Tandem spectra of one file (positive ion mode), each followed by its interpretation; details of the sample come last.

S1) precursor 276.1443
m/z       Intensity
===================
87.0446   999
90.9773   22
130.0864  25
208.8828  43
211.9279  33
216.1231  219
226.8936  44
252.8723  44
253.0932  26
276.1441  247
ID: Likely 2-[bis(2-acetyloxyethyl)amino]ethyl acetate, CC(=O)OCCN(CCOC(C)=O)CCOC(C)=O (C12H21NO6, [M+H]+). Likely class: Carboxylic acids and derivatives. RT 2.2 min.
Candidates for C12H21NO6 [M+H]+, with the chance of each: 2-[bis(2-acetyloxyethyl)amino]ethyl acetate, CC(=O)OCCN(CCOC(C)=O)CCOC(C)=O, p=75% | none of these, p=25%
Fragment ions: 87.0446 = C4H7O2+ (*CCOC(C)=O) | 216.1231 = C10H18NO4+ (*CCN(CCOC(C)=O)CCOC(C)=O) | 276.1441 = C12H22NO6+ (precursor)

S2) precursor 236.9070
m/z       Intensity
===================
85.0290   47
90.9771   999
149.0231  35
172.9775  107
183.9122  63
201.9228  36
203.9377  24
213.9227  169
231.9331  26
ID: Reads as inorganic or metal-containing ion. RT 2.1 min.

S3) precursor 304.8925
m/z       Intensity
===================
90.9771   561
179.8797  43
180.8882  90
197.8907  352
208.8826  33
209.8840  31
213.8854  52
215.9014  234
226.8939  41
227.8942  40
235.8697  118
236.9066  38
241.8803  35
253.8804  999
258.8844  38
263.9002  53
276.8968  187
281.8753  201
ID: Reads as inorganic or metal-containing ion. RT 2.3 min.

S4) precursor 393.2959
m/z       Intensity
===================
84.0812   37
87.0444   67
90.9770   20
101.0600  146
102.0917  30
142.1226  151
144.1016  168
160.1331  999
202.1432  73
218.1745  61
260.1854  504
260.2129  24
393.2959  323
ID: Ranked ion formulas (unconfirmed): C19H41N2O6+ (94% of fragment height). Under C19H41N2O6+: fragment formulas: 260.1854 C13H26NO4+, 218.1745 C11H24NO3+, 202.1432 C10H20NO3+, 160.1331 C8H18NO2+, 144.1016 C7H14NO2+, 142.1226 C8H16NO+, 101.0600 C5H9O2+, 87.0444 C4H7O2+. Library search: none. RT 2.2 min.

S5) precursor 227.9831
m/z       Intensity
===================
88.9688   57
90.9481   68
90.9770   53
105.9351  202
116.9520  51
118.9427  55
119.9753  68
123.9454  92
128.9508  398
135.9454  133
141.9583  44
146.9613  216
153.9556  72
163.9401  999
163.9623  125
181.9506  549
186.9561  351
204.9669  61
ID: Reads as inorganic or metal-containing ion. RT 2.4 min.

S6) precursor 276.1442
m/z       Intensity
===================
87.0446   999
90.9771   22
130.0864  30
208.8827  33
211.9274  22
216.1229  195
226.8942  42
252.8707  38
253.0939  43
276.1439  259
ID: Likely 2-[bis(2-acetyloxyethyl)amino]ethyl acetate, CC(=O)OCCN(CCOC(C)=O)CCOC(C)=O (C12H21NO6, [M+H]+). Likely class: Carboxylic acids and derivatives. RT 2.2 min.
Candidates for C12H21NO6 [M+H]+, with the chance of each: 2-[bis(2-acetyloxyethyl)amino]ethyl acetate, CC(=O)OCCN(CCOC(C)=O)CCOC(C)=O, p=75% | none of these, p=25%
Fragment ions: 87.0446 = C4H7O2+ (*CCOC(C)=O) | 216.1229 = C10H18NO4+ (*CCN(CCOC(C)=O)CCOC(C)=O) | 276.1439 = C12H22NO6+ (precursor)

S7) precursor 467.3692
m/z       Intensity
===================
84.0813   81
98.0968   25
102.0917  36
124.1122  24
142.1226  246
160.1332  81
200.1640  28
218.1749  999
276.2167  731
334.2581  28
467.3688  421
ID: Ion formula probably C23H51N2O7+. RT 2.4 min.
Fragment ions: 84.0813 = C5H10N+ | 142.1226 = C8H16NO+ | 160.1332 = C8H18NO2+ | 218.1749 = C11H24NO3+ | 276.2167 = C14H30NO4+ | 467.3688 = C23H51N2O7+ (precursor)

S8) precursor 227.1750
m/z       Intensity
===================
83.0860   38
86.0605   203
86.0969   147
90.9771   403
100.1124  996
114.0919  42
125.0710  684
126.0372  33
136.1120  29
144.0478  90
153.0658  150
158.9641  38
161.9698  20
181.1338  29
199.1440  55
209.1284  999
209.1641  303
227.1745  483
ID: Likely formula C12H22N2O2 ([M+H]+, ion C12H23N2O2+). RT 2.5 min.
Candidates for C12H22N2O2 [M+H]+, with the chance of each: 1,8-diazacyclotetradecane-2,7-dione, O=C1CCCCC(=O)NCCCCCCN1, p=25% | none of these, p=75%
Fragment ions: 86.0605 = C4H8NO+ | 86.0969 = C5H12N+ | 100.1124 = C6H14N+ | 114.0919 = C6H12NO+ | 125.0710 = C6H9N2O+ | 199.1440 = C10H19N2O2+ (loss of C2H4) | 209.1641 = C12H21N2O+ (loss of H2O) | 227.1745 = C12H23N2O2+ (precursor)

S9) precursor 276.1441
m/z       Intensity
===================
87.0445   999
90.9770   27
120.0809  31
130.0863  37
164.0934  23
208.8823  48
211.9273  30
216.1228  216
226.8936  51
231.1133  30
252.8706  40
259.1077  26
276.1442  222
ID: Likely 2-[bis(2-acetyloxyethyl)amino]ethyl acetate, CC(=O)OCCN(CCOC(C)=O)CCOC(C)=O (C12H21NO6, [M+H]+). Likely class: Carboxylic acids and derivatives. RT 2.4 min.
Candidates for C12H21NO6 [M+H]+, with the chance of each: 2-[bis(2-acetyloxyethyl)amino]ethyl acetate, CC(=O)OCCN(CCOC(C)=O)CCOC(C)=O, p=74% | none of these, p=26%
Fragment ions: 87.0445 = C4H7O2+ (*CCOC(C)=O) | 216.1228 = C10H18NO4+ (*CCN(CCOC(C)=O)CCOC(C)=O) | 276.1442 = C12H22NO6+ (precursor)

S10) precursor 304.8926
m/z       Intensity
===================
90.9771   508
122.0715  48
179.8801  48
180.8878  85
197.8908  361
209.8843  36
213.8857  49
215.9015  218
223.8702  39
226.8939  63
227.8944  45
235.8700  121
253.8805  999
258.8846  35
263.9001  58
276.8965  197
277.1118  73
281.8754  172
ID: Reads as inorganic or metal-containing ion. RT 2.2 min.

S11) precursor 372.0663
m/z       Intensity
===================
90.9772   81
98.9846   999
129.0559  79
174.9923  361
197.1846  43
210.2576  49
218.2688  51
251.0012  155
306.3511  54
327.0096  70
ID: Small ions: 129.0559 C6H9O3+. Ranked ion formulas (unconfirmed): C9H20NNaO11P+ (68% of fragment height). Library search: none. RT 2.2 min.

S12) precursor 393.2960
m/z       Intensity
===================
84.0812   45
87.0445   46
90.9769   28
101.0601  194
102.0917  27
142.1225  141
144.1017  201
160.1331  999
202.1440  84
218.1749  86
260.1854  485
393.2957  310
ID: Ranked ion formulas (unconfirmed): C19H41N2O6+ (92% of fragment height). Under C19H41N2O6+: fragment formulas: 260.1854 C13H26NO4+, 218.1749 C11H24NO3+, 202.1440 C10H20NO3+, 160.1331 C8H18NO2+, 144.1017 C7H14NO2+, 142.1225 C8H16NO+, 101.0601 C5H9O2+, 87.0445 C4H7O2+, 84.0812 C5H10N+. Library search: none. RT 2.3 min.

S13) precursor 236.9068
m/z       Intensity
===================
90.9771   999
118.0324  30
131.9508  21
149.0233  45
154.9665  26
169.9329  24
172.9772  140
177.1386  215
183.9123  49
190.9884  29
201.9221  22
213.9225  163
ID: Reads as inorganic or metal-containing ion. RT 2.4 min.

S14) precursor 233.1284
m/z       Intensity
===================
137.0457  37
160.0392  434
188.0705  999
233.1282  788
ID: Likely formula C13H16N2O2 ([M+H]+, ion C13H17N2O2+). RT 2.3 min.
Candidates for C13H16N2O2 [M+H]+, with the chance of each: 2-[3-(dimethylamino)propyl]isoindole-1,3-dione, CN(C)CCCN1C(=O)c2ccccc2C1=O, p=11% | none of these, p=89%
Fragment ions: 160.0392 = C9H6NO2+ (loss of C4H11N) | 188.0705 = C11H10NO2+ (loss of C2H7N) | 233.1282 = C13H17N2O2+ (precursor)

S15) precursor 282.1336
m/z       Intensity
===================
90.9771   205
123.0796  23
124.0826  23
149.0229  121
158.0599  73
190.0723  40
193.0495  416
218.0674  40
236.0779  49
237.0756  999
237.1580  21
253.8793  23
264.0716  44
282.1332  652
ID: The ion is C14H20NO5+. This scan alone may not settle the call. RT 2.4 min.
Fragment ions: 149.0229 = C8H5O3+ | 193.0495 = C10H9O4+ (loss of C4H11NO) | 237.0756 = C12H13O5+ (loss of C2H7N) | 282.1332 = C14H20NO5+ (precursor)

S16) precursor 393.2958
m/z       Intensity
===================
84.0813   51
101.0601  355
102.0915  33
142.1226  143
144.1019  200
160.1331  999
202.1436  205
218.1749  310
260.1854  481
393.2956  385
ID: Ranked ion formulas (unconfirmed): C19H41N2O6+ (100% of fragment height). Under C19H41N2O6+: fragment formulas: 260.1854 C13H26NO4+, 218.1749 C11H24NO3+, 202.1436 C10H20NO3+, 160.1331 C8H18NO2+, 144.1019 C7H14NO2+, 142.1226 C8H16NO+, 101.0601 C5H9O2+, 84.0813 C5H10N+. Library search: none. RT 2.4 min.

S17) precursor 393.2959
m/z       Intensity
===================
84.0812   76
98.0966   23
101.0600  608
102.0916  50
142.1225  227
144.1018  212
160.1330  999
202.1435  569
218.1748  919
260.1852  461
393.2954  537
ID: Ranked ion formulas (unconfirmed): C19H41N2O6+ (100% of fragment height). Under C19H41N2O6+: peaks explained: 260.1852 C13H26NO4+, 218.1748 C11H24NO3+, 202.1435 C10H20NO3+, 160.1330 C8H18NO2+, 144.1018 C7H14NO2+, 142.1225 C8H16NO+, 102.0916 C5H12NO+, 101.0600 C5H9O2+, 84.0812 C5H10N+. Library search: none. RT 2.5 min.

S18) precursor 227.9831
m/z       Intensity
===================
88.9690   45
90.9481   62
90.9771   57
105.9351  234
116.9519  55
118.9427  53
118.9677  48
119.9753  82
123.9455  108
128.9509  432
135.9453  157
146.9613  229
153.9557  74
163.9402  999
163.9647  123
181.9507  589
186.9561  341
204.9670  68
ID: Reads as inorganic or metal-containing ion. RT 2.3 min.

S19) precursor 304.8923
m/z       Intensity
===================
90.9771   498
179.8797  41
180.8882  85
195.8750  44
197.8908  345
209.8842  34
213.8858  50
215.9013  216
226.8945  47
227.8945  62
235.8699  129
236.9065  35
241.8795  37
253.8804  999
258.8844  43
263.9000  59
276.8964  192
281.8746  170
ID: Reads as inorganic or metal-containing ion. RT 2.4 min.

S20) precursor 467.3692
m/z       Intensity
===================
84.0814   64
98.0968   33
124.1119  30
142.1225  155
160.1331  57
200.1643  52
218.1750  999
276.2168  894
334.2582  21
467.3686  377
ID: Ion formula probably C23H51N2O7+. RT 2.3 min.
Fragment ions: 84.0814 = C5H10N+ | 142.1225 = C8H16NO+ | 160.1331 = C8H18NO2+ | 200.1643 = C11H22NO2+ | 218.1750 = C11H24NO3+ | 276.2168 = C14H30NO4+ | 467.3686 = C23H51N2O7+ (precursor)

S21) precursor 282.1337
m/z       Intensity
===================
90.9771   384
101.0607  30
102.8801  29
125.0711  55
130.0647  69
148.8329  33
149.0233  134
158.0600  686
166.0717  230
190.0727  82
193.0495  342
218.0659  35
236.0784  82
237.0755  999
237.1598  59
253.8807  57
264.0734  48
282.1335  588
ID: Ion formula probably C14H20NO5+. This scan alone may not settle the call. RT 2.4 min.
Fragment ions: 130.0647 = C9H8N+ | 149.0233 = C8H5O3+ | 166.0717 = C5H12NO5+ | 193.0495 = C10H9O4+ (loss of C4H11NO) | 237.0755 = C12H13O5+ (loss of C2H7N) | 282.1335 = C14H20NO5+ (precursor)

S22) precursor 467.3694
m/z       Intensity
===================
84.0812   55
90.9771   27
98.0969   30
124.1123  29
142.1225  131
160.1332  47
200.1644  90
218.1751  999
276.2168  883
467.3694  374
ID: Ion formula probably C23H51N2O7+. RT 2.2 min.
Fragment ions: 84.0812 = C5H10N+ | 142.1225 = C8H16NO+ | 160.1332 = C8H18NO2+ | 200.1644 = C11H22NO2+ | 218.1751 = C11H24NO3+ | 276.2168 = C14H30NO4+ | 467.3694 = C23H51N2O7+ (precursor)

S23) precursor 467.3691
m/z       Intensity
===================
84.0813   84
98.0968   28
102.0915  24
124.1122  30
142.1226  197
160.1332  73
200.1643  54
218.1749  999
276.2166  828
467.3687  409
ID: Ion formula probably C23H51N2O7+. RT 2.3 min.
Fragment ions: 84.0813 = C5H10N+ | 142.1226 = C8H16NO+ | 160.1332 = C8H18NO2+ | 200.1643 = C11H22NO2+ | 218.1749 = C11H24NO3+ | 276.2166 = C14H30NO4+ | 467.3687 = C23H51N2O7+ (precursor)

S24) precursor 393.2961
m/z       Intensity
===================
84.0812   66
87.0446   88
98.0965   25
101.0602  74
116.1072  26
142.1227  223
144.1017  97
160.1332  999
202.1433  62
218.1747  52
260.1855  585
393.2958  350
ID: Ranked ion formulas (unconfirmed): C19H41N2O6+ (92% of fragment height). Under C19H41N2O6+: main product ions: 260.1855 C13H26NO4+, 218.1747 C11H24NO3+, 202.1433 C10H20NO3+, 160.1332 C8H18NO2+, 144.1017 C7H14NO2+, 142.1227 C8H16NO+, 101.0602 C5H9O2+, 87.0446 C4H7O2+, 84.0812 C5H10N+. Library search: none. RT 2.1 min.

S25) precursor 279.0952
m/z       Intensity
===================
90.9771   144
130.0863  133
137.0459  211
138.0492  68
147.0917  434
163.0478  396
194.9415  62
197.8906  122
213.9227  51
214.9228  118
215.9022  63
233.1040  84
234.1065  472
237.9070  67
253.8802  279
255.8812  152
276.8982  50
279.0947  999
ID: Small ions: 147.0917 C9H11N2+. Formula: undetermined. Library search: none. RT 2.4 min.

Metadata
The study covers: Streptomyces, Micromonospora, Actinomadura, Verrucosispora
MS platform: Q Exactive
Extract: ethyl acetate
Material: bacterial culture crude extract
Medium: medium A1
Strain: PTE-004
Method: Q Exactive, C18, positive mode
Time: 7 days
Title: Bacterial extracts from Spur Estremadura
